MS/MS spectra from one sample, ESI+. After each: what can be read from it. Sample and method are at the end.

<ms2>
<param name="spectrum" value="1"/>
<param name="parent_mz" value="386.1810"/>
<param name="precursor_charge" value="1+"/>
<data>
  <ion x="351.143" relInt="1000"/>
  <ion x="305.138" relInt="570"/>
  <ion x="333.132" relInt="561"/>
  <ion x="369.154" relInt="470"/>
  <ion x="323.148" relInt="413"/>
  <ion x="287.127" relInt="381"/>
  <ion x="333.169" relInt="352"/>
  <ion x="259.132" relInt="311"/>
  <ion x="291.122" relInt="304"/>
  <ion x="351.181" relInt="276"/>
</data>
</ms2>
Likely formula C18H24O8 ([M+NH4]+, ion C18H28NO8+). Retention 5.3 min.

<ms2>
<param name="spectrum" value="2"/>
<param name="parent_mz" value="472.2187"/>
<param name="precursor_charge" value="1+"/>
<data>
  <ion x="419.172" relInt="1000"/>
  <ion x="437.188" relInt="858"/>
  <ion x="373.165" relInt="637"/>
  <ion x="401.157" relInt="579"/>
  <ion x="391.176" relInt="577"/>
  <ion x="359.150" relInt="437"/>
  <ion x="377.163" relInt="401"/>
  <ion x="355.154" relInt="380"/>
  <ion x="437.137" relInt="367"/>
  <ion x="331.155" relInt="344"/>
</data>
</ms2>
Likely formula C22H30O10 ([M+NH4]+, ion C22H34NO10+). Retention 5.4 min.
Annotated peaks: m/z 391.176 C21H27O7+ loss of CH7NO3; m/z 373.165 C21H25O6+ loss of CH9NO4; m/z 359.150 C20H23O6+ loss of C2H11NO4; m/z 355.154 C21H23O5+ loss of CH11NO5; m/z 331.155 C19H23O5+ loss of C3H11NO5

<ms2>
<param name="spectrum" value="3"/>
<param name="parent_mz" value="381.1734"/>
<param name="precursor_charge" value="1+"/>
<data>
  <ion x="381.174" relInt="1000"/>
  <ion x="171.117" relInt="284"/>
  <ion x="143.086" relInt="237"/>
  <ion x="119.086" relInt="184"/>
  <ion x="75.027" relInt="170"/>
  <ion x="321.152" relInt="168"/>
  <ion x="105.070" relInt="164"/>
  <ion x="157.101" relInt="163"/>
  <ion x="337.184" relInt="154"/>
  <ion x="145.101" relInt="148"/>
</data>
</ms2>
Neutral losses: CO2 to 337.184, C2H4O2 to 321.152. Ranked ion formulas (unconfirmed): C20H29O5S+ 0.87. If C20H29O5S+: assigned ions: 337.184 C19H29O3S+, 321.152 C18H25O3S+, 171.117 C13H15+, 157.101 C12H13+, 143.086 C11H11+, 119.086 C9H11+, 105.070 C8H9+, 75.027 C3H7S+. Retention 5.4 min.

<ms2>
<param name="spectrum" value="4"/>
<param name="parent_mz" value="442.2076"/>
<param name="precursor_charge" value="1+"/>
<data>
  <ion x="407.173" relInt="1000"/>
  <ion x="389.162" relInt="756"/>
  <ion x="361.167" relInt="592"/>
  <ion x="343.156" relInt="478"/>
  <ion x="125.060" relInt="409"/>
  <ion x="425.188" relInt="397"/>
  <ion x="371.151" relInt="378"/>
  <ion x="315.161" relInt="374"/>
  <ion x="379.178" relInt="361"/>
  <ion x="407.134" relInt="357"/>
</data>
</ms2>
Composition C21H32NO9+; not identified further. A better scan would help confirm this. Retention 5.4 min.

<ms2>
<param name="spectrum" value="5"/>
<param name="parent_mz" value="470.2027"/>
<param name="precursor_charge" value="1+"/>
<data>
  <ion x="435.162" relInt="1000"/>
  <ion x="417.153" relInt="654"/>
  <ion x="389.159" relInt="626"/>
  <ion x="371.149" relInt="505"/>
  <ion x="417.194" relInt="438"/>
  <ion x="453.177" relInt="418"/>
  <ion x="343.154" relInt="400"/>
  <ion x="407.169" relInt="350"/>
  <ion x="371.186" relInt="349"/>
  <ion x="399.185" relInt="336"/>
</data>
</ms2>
Likely formula C22H28O10 ([M+NH4]+, ion C22H32NO10+). Retention 5.4 min.
Annotated peaks: m/z 453.177 C22H29O10+ loss of NH3; m/z 407.169 C21H27O8+ loss of CH5NO2; m/z 389.159 C21H25O7+ loss of CH7NO3; m/z 371.149 C21H23O6+ loss of CH9NO4; m/z 343.154 C20H23O5+ loss of C2H9NO5

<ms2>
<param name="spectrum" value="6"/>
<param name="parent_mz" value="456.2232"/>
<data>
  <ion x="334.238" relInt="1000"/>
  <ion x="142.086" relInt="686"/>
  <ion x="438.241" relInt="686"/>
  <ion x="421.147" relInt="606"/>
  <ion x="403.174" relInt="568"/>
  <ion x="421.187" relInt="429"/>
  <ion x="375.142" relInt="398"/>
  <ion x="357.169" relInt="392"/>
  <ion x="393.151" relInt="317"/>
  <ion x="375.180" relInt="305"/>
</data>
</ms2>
Composition C22H34NO9+; not identified further. Retention 5.4 min.

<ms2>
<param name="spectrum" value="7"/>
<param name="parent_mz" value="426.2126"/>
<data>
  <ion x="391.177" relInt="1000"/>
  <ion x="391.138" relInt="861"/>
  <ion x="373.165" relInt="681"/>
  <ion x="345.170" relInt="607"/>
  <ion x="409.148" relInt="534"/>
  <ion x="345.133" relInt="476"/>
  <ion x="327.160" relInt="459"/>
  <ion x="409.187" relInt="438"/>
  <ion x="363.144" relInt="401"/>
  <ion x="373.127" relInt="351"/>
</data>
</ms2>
Likely formula C21H28O8 ([M+NH4]+, ion C21H32NO8+). Retention 5.4 min.
Annotated peaks: m/z 373.165 C21H25O6+ loss of 2 H2O + NH3; m/z 363.144 C19H23O7+ loss of C2H9NO; m/z 345.170 C20H25O5+ loss of CH7NO3; m/z 345.133 C19H21O6+ loss of C2H11NO2; m/z 327.160 C20H23O4+ loss of CH9NO4

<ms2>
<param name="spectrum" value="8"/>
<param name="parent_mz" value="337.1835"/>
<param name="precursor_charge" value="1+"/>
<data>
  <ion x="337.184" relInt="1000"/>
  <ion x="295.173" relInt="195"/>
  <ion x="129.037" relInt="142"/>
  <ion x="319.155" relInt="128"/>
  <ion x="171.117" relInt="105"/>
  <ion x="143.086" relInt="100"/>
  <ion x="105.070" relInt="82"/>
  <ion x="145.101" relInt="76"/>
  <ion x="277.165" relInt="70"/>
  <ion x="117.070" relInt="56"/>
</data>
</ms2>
Best ion formula, uncertain: C19H29O3S+. A better scan would help confirm this. Retention 5.5 min.
Annotated peaks: m/z 337.184 C19H29O3S+ (precursor); m/z 295.173 C17H27O2S+ loss of C2H2O; m/z 171.117 C13H15+ loss of C6H14O3S; m/z 143.086 C11H11+ loss of C8H18O3S; m/z 129.037 C6H9OS+; m/z 117.070 C9H9+; m/z 105.070 C8H9+

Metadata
Source given for the study: Ocean Environmental Samples
Mass spectrometer: Q Exactive
Method: Q Exactive LC-MS
Title: 220420 PlumesBlooms EnvMetabOrbi
